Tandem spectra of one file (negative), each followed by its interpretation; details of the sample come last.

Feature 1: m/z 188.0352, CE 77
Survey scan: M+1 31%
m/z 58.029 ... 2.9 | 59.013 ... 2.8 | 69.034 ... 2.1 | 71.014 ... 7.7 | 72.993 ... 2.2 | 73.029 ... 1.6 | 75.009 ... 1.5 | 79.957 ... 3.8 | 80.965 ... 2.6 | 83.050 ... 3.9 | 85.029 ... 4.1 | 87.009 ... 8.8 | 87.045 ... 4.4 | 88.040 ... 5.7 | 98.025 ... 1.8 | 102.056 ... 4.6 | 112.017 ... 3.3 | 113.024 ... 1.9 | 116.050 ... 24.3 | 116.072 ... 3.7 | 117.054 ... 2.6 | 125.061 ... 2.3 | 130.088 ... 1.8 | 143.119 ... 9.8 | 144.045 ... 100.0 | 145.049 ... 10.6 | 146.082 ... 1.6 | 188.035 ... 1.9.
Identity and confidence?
Mass differences fit CO2 to 144.045. By mass alone: 116.050 C8H6N-. tR 8.4 min.

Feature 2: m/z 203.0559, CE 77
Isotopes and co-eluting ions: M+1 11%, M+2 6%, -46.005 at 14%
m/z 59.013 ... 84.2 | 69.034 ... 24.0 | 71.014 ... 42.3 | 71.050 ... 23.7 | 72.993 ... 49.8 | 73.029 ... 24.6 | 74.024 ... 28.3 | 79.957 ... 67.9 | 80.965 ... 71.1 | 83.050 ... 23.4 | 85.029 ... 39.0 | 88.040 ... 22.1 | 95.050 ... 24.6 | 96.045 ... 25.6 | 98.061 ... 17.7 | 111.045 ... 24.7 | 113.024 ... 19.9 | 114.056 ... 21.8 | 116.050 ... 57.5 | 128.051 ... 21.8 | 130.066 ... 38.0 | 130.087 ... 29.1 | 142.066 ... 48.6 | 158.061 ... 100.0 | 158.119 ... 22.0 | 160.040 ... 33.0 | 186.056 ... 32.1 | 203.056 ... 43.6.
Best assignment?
Best ion formula, uncertain: C8H11O6-. Much of the strong signal is not assigned to this ion. tR 8.2 min.

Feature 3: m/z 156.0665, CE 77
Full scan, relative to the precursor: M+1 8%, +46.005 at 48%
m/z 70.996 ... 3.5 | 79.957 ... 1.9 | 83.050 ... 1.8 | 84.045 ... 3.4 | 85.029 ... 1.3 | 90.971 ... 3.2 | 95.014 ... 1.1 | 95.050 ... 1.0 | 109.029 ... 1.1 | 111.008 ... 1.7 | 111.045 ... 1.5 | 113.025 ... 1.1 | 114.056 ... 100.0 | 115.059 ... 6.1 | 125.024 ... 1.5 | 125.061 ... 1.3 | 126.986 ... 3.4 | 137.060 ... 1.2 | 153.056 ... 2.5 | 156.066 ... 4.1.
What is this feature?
Likely N-acetylproline, CC(=O)N1CCCC1C(=O)O (C7H11NO3, [M-H]-). tR 8.3 min.
Annotated peaks: 114.056: C5H8NO2-; 156.066: C7H10NO3- precursor
Structure candidates for C7H11NO3 [M-H]-, most likely first: N-acetylproline, CC(=O)N1CCCC1C(=O)O: 85%; not listed: 15%

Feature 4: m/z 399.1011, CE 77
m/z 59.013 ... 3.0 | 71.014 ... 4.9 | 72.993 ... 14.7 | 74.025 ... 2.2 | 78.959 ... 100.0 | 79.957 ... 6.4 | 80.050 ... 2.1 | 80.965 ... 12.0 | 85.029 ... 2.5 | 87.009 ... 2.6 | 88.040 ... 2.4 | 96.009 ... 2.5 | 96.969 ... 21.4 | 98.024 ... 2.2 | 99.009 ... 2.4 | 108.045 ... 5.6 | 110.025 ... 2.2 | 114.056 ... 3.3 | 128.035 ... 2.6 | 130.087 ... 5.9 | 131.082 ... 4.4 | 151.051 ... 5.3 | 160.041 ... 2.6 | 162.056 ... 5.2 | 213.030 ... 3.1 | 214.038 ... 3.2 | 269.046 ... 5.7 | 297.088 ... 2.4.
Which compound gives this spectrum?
By mass alone: 130.087 C6H12NO2-, 108.045 C6H6NO-, 72.993 C2HO3-. The spectrum may be mixed. tR 8.4 min.

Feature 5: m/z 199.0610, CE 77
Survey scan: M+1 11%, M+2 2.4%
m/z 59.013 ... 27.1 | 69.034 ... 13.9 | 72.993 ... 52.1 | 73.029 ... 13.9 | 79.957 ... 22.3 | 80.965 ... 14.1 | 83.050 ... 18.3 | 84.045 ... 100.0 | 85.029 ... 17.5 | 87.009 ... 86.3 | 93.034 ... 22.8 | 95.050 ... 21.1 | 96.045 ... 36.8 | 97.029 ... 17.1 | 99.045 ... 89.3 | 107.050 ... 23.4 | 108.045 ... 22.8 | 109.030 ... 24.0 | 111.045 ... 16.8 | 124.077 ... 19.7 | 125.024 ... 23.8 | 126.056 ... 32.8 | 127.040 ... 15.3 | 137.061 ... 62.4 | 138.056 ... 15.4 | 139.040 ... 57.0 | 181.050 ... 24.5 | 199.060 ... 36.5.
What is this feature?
Best ion formula, uncertain: C9H11O5-. tR 8.3 min.
Annotated peaks: 59.013: C2H3O2-; 69.034: C4H5O-; 72.993: C2HO3-; 73.029: C3H5O2-; 83.050: C5H7O-; 85.029: C4H5O2-; 87.009: C3H3O3-; 93.034: C6H5O-; 95.050: C6H7O-; 97.029: C5H5O2-; 99.045: C5H7O2-; 107.050: C7H7O-; 109.030: C6H5O2-; 111.045: C6H7O2-; 125.024: C6H5O3-; 127.040: C6H7O3-; 137.061: C8H9O2-; 139.040: C7H7O3-; 181.050: C9H9O4-; 199.060: C9H11O5- precursor

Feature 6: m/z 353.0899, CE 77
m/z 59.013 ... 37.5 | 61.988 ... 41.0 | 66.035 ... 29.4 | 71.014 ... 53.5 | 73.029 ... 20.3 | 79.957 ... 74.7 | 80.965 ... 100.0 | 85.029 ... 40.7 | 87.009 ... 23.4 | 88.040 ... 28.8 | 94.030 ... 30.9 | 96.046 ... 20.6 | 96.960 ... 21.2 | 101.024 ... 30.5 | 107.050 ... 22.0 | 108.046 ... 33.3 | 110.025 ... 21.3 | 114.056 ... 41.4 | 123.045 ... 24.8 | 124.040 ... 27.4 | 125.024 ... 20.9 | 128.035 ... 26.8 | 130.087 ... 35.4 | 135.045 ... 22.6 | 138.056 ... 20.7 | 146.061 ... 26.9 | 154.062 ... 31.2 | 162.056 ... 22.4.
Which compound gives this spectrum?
By mass alone: 154.062 C6H8N3O2-, 138.056 C7H8NO2-, 130.087 C6H12NO2-, 128.035 C5H6NO3-, 125.024 C6H5O3-, 124.040 C6H6NO2-, 123.045 C7H7O2-, 114.056 C5H8NO2-, 110.025 C5H4NO2-, 108.046 C6H6NO-, 107.050 C7H7O-, 101.024 C4H5O3-, 96.046 C5H6NO-, 94.030 C5H4NO-, 88.040 C3H6NO2-, 87.009 C3H3O3-, 85.029 C4H5O2-, 73.029 C3H5O2-, 71.014 C3H3O2-, 66.035 C4H4N-, 59.013 C2H3O2-. The spectrum may be mixed. tR 8.2 min.

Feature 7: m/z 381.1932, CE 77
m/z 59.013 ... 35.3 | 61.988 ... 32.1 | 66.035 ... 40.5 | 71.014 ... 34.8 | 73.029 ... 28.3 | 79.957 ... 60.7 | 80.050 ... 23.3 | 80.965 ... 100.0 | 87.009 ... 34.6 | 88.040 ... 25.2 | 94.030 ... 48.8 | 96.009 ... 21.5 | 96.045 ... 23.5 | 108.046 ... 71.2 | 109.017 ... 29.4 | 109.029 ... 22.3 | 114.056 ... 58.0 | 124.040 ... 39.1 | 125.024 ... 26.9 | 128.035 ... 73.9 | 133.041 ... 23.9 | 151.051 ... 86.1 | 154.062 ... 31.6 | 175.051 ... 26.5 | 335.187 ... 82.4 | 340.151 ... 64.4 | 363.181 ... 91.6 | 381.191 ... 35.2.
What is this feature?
Mass differences fit H2O to 363.181, CH2O2 to 335.187. By mass alone: 154.062 C6H8N3O2-, 128.035 C5H6NO3-, 125.024 C6H5O3-, 124.040 C6H6NO2-, 114.056 C5H8NO2-, 109.029 C6H5O2-, 108.046 C6H6NO-, 96.045 C5H6NO-, 96.009 C4H2NO2-, 94.030 C5H4NO-, 88.040 C3H6NO2-, 87.009 C3H3O3-, 80.050 C5H6N-, 73.029 C3H5O2-, 71.014 C3H3O2-, 66.035 C4H4N-, 59.013 C2H3O2-. The spectrum may be mixed. tR 8.2 min.

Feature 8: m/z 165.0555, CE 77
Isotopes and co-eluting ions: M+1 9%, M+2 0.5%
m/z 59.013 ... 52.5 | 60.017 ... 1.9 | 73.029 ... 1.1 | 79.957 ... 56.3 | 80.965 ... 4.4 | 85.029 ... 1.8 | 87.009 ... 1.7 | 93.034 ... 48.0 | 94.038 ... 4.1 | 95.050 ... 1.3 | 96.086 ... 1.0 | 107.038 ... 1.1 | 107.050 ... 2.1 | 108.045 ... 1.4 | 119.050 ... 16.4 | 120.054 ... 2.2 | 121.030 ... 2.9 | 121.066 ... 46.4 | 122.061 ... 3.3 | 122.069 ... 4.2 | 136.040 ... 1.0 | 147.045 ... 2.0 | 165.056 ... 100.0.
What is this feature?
The ion is C9H9O3-. Class: Phenylpropanoic acids. tR 8.4 min.
Annotated peaks: 59.013: C2H3O2-; 93.034: C6H5O-; 119.050: C8H7O-; 121.030: C7H5O2-; 121.066: C8H9O-; 165.056: C9H9O3- precursor

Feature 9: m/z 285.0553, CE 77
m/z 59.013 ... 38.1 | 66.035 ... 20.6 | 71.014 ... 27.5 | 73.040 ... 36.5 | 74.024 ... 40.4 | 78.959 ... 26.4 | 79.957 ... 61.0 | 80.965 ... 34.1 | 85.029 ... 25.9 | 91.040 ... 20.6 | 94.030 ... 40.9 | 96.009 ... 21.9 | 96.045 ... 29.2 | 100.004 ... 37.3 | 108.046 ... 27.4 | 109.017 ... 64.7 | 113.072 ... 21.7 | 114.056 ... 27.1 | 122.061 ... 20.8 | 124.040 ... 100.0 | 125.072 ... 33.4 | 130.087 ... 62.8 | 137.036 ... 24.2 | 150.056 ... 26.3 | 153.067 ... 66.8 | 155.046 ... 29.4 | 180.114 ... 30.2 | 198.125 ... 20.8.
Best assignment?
Tentative formulas, best first: C11H13N2O5S- (score 0.66, explains 92%). The first would be C11H14N2O5S as [M-H]-. Assuming C11H13N2O5S-: peaks explained: 155.046 C6H7N2O3-, 153.067 C7H9N2O2-, 150.056 C8H8NO2-, 137.036 C6H5N2O2-, 125.072 C6H9N2O-, 124.040 C6H6NO2-, 122.061 C7H8NO-, 114.056 C5H8NO2-, 113.072 C5H9N2O-, 108.046 C6H6NO-, 100.004 C3H2NO3-, 96.045 C5H6NO-, 96.009 C4H2NO2-, 94.030 C5H4NO-, 91.040 C3H7O3-, 85.029 C4H5O2-, 80.965 HO3S-, 74.024 C2H4NO2-, 73.040 C2H5N2O-, 71.014 C3H3O2-, 66.035 C4H4N-, 59.013 C2H3O2-. The spectrum may be mixed. tR 8.3 min.

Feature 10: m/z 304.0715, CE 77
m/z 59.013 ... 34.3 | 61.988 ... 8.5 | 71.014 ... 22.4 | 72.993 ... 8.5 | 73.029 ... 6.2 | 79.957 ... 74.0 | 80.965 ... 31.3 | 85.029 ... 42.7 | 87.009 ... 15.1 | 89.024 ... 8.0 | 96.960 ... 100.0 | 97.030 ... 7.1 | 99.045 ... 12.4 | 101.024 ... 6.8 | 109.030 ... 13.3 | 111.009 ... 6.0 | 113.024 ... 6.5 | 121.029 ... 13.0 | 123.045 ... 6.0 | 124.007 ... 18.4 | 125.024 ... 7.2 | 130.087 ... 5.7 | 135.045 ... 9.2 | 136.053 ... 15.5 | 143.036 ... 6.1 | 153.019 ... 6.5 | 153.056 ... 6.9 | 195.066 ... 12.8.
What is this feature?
By mass alone: 153.056 C8H9O3-, 130.087 C6H12NO2-, 125.024 C6H5O3-, 123.045 C7H7O2-, 113.024 C5H5O3-, 111.009 C5H3O3-, 109.030 C6H5O2-, 101.024 C4H5O3-, 99.045 C5H7O2-, 97.030 C5H5O2-, 89.024 C3H5O3-, 87.009 C3H3O3-, 85.029 C4H5O2-, 73.029 C3H5O2-, 72.993 C2HO3-, 71.014 C3H3O2-, 59.013 C2H3O2-. The spectrum may be mixed. tR 8.3 min.

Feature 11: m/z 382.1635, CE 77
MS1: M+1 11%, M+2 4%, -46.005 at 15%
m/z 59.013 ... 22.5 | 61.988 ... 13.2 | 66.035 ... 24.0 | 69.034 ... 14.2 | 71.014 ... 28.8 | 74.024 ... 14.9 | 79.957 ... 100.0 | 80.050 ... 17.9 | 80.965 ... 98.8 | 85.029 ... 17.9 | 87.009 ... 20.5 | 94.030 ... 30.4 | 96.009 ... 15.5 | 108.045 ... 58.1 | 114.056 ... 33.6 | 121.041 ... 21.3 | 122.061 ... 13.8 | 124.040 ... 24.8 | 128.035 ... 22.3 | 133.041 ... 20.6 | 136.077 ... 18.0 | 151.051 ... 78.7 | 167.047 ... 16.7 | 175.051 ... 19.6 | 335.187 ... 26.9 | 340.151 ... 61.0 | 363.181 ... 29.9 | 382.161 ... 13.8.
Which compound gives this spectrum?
By mass alone: 136.077 C8H10NO-, 128.035 C5H6NO3-, 124.040 C6H6NO2-, 122.061 C7H8NO-, 114.056 C5H8NO2-, 108.045 C6H6NO-, 96.009 C4H2NO2-, 94.030 C5H4NO-, 87.009 C3H3O3-, 85.029 C4H5O2-, 80.050 C5H6N-, 74.024 C2H4NO2-, 71.014 C3H3O2-, 69.034 C4H5O-, 66.035 C4H4N-, 59.013 C2H3O2-. tR 8.3 min.

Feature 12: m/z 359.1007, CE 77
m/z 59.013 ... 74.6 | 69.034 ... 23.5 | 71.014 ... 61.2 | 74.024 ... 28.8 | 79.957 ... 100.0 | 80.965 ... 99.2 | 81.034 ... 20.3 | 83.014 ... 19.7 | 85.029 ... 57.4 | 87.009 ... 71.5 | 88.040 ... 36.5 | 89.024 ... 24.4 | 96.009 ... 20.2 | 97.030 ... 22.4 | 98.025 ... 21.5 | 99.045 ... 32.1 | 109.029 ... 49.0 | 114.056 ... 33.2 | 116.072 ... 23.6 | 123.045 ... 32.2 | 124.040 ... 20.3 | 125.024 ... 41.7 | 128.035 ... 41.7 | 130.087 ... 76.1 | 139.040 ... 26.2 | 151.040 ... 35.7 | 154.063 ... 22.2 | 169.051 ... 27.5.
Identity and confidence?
By mass alone: 139.040 C7H7O3-, 130.087 C6H12NO2-, 128.035 C5H6NO3-, 125.024 C6H5O3-, 124.040 C6H6NO2-, 123.045 C7H7O2-, 116.072 C5H10NO2-, 114.056 C5H8NO2-, 109.029 C6H5O2-, 99.045 C5H7O2-, 98.025 C4H4NO2-, 97.030 C5H5O2-, 96.009 C4H2NO2-, 89.024 C3H5O3-, 88.040 C3H6NO2-, 87.009 C3H3O3-, 85.029 C4H5O2-, 83.014 C4H3O2-, 81.034 C5H5O-, 74.024 C2H4NO2-, 71.014 C3H3O2-, 69.034 C4H5O-, 59.013 C2H3O2-. Commonly read as 89.024 (lactate), 74.024 (glycinate), though other structures fit. The spectrum may be mixed. tR 8.2 min.

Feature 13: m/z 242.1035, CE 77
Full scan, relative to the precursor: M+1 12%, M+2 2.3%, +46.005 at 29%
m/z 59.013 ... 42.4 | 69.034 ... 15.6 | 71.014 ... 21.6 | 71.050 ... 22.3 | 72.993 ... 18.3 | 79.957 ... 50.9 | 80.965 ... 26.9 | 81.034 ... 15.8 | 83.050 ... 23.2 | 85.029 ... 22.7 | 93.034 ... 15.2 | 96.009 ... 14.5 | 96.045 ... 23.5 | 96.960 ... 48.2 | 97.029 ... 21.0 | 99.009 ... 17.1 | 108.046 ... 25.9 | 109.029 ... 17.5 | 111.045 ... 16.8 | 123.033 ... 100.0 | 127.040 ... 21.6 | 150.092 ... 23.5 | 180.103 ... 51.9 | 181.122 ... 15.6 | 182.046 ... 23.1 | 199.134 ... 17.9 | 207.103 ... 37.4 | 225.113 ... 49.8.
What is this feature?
Mass differences fit C6H10O4 to 96.045. By mass alone: 150.092 C9H12NO-, 127.040 C6H7O3-, 111.045 C6H7O2-, 109.029 C6H5O2-, 108.046 C6H6NO-, 99.009 C4H3O3-, 97.029 C5H5O2-, 96.045 C5H6NO-, 96.009 C4H2NO2-, 93.034 C6H5O-, 85.029 C4H5O2-, 83.050 C5H7O-, 81.034 C5H5O-, 72.993 C2HO3-, 71.050 C4H7O-, 71.014 C3H3O2-, 69.034 C4H5O-, 59.013 C2H3O2-. Commonly read as 93.034 (phenolate), though other structures fit. tR 8.3 min.

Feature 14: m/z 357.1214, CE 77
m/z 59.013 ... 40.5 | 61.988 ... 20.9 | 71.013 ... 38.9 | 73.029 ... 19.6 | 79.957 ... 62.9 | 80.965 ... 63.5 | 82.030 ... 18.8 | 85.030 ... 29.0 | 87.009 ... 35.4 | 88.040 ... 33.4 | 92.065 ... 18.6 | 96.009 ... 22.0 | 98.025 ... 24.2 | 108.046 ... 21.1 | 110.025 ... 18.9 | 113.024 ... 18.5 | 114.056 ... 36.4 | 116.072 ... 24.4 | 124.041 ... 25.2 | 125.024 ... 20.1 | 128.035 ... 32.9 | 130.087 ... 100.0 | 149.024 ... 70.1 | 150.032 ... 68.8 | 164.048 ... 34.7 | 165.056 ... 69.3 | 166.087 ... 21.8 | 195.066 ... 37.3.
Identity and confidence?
By mass alone: 130.087 C6H12NO2-, 128.035 C5H6NO3-, 125.024 C6H5O3-, 124.041 C6H6NO2-, 116.072 C5H10NO2-, 114.056 C5H8NO2-, 113.024 C5H5O3-, 110.025 C5H4NO2-, 108.046 C6H6NO-, 98.025 C4H4NO2-, 96.009 C4H2NO2-, 88.040 C3H6NO2-, 87.009 C3H3O3-, 85.030 C4H5O2-, 82.030 C4H4NO-, 73.029 C3H5O2-, 71.013 C3H3O2-, 59.013 C2H3O2-. Commonly read as 113.024 (hexuronic acid or hexose fragment), though other structures fit. Tentative formulas, best first: C15H22N2O6P- (score 0.38, explains 88%); C16H22ClN2O5- (score 0.20, explains 88%). The spectrum may be mixed. tR 8.4 min.

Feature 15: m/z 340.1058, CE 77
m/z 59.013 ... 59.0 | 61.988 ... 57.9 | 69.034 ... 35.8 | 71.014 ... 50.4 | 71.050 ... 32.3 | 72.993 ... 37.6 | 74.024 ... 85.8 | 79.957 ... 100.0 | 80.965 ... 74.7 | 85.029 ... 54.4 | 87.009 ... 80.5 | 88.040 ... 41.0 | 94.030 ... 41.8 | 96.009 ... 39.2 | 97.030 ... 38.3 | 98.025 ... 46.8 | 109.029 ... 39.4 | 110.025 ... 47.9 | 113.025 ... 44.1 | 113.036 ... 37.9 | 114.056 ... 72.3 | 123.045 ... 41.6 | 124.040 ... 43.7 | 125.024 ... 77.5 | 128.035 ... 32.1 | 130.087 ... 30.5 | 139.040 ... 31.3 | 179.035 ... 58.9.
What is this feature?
Tentative formulas, best first: C12H22NO8S- (score 0.63, explains 100%). Assuming C12H22NO8S-: peaks explained: 179.035 C9H7O4-, 139.040 C7H7O3-, 130.087 C6H12NO2-, 128.035 C5H6NO3-, 125.024 C6H5O3-, 124.040 C6H6NO2-, 123.045 C7H7O2-, 114.056 C5H8NO2-, 113.025 C5H5O3-, 110.025 C5H4NO2-, 109.029 C6H5O2-, 98.025 C4H4NO2-, 97.030 C5H5O2-, 96.009 C4H2NO2-, 94.030 C5H4NO-, 88.040 C3H6NO2-, 87.009 C3H3O3-, 85.029 C4H5O2-, 80.965 HO3S-, 74.024 C2H4NO2-, 72.993 C2HO3-, 71.050 C4H7O-, 71.014 C3H3O2-, 69.034 C4H5O-, 59.013 C2H3O2-. The spectrum may be mixed. tR 8.3 min.

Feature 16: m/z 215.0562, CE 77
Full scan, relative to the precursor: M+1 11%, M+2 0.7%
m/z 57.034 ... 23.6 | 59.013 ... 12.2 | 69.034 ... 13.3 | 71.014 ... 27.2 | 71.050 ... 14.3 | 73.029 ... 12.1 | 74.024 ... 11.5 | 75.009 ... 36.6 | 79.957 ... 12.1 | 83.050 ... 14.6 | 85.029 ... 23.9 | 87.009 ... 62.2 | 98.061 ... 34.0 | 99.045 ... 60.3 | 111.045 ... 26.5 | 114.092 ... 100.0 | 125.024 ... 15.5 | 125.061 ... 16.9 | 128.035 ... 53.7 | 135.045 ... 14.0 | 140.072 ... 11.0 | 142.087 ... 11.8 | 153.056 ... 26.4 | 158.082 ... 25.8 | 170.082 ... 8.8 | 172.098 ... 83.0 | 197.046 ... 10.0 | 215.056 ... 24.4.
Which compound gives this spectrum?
Likely formula C9H12O6 ([M-H]-, ion C9H11O6-). tR 8.2 min.
Annotated peaks: 57.034: C3H5O-; 59.013: C2H3O2-; 69.034: C4H5O-; 71.014: C3H3O2-; 71.050: C4H7O-; 73.029: C3H5O2-; 75.009: C2H3O3-; 83.050: C5H7O-; 85.029: C4H5O2-; 87.009: C3H3O3-; 99.045: C5H7O2-; 111.045: C6H7O2-; 125.024: C6H5O3-; 125.061: C7H9O2-; 135.045: C8H7O2-; 153.056: C8H9O3-; 197.046: C9H9O5-; 215.056: C9H11O6- precursor

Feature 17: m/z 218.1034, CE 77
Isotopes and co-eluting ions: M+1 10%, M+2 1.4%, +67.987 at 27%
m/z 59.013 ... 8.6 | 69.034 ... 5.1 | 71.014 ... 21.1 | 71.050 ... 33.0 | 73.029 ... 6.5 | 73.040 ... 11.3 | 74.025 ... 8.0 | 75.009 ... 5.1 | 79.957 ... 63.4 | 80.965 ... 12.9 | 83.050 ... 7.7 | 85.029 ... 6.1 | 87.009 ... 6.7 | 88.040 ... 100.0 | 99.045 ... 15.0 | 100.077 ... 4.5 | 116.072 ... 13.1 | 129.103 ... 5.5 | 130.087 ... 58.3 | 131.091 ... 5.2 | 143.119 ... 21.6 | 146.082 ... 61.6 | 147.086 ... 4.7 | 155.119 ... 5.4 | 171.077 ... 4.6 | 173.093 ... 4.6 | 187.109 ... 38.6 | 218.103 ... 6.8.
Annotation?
Tentatively pantothenic acid, CC(C)(CO)C(O)C(=O)NCCC(=O)O (C9H17NO5, [M-H]-). tR 8.2 min.
Annotated peaks: 59.013: C2H3O2-; 69.034: C4H5O-; 71.014: C3H3O2-; 71.050: C4H7O-; 73.029: C3H5O2-; 74.025: C2H4NO2-; 75.009: C2H3O3-; 83.050: C5H7O-; 85.029: C4H5O2-; 87.009: C3H3O3-; 88.040: C3H6NO2-; 99.045: C5H7O2-; 100.077: C5H10NO-; 116.072: C5H10NO2-; 130.087: C6H12NO2-; 146.082: C6H12NO3-; 218.103: C9H16NO5- precursor
Structure candidates for C9H17NO5 [M-H]-, most likely first: pantothenic acid, CC(C)(CO)C(O)C(=O)NCCC(=O)O: 58%; not listed: 42%

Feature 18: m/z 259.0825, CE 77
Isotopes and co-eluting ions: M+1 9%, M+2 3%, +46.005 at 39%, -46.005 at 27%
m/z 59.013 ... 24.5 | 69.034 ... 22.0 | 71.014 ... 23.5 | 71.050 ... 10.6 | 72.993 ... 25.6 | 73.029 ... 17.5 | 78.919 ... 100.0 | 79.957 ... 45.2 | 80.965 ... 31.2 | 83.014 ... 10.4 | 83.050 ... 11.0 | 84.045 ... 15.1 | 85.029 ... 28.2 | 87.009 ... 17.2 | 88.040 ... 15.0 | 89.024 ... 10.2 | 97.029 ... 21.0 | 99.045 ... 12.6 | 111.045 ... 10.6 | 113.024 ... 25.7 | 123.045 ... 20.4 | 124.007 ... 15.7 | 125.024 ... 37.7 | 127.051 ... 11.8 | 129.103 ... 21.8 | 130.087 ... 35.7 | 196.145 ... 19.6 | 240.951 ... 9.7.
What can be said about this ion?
The ion is C11H15O7-. tR 8.3 min.
Annotated peaks: 59.013: C2H3O2-; 69.034: C4H5O-; 71.014: C3H3O2-; 71.050: C4H7O-; 72.993: C2HO3-; 73.029: C3H5O2-; 83.014: C4H3O2-; 83.050: C5H7O-; 85.029: C4H5O2-; 87.009: C3H3O3-; 89.024: C3H5O3-; 97.029: C5H5O2-; 99.045: C5H7O2-; 111.045: C6H7O2-; 113.024: C5H5O3-; 123.045: C7H7O2-; 125.024: C6H5O3-

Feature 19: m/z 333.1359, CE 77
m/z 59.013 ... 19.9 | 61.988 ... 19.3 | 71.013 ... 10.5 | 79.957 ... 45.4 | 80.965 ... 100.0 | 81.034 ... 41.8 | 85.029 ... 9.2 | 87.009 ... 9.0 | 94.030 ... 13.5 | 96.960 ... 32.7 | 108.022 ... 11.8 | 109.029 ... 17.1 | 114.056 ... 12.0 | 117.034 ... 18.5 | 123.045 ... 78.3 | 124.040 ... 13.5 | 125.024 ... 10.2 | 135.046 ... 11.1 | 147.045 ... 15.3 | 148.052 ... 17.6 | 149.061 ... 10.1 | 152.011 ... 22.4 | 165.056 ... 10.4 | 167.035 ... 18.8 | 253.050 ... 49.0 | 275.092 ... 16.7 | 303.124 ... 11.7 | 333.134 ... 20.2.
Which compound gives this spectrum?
Best ion formula, uncertain: C18H21O6-. The spectrum may be mixed. tR 8.1 min.
Annotated peaks: 59.013: C2H3O2-; 71.013: C3H3O2-; 81.034: C5H5O-; 85.029: C4H5O2-; 87.009: C3H3O3-; 108.022: C6H4O2-•; 109.029: C6H5O2-; 117.034: C8H5O-; 123.045: C7H7O2-; 125.024: C6H5O3-; 135.046: C8H7O2-; 147.045: C9H7O2-; 149.061: C9H9O2-; 152.011: C7H4O4-•; 165.056: C9H9O3-; 167.035: C8H7O4-; 253.050: C15H9O4-; 275.092: C15H15O5-; 303.124: C17H19O5-; 333.134: C18H21O6- precursor

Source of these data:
Organism listed for the study: Mus musculus
Acquired on: Thermo Q Exactive Orbitrap
Study design: Germ-free NOD mice were colonized with stool microbiota from human trial participants who did or did not respond to short-chain fatty acid biotherapy. Stool metabolomes of the pups were compared between mice receiving responder and non-responder microbiota.
Sample: material: Feces; chromatography: HILIC; Merck SeQuant ZIC-pHILIC (150 x 2.1mm,5um)
Project: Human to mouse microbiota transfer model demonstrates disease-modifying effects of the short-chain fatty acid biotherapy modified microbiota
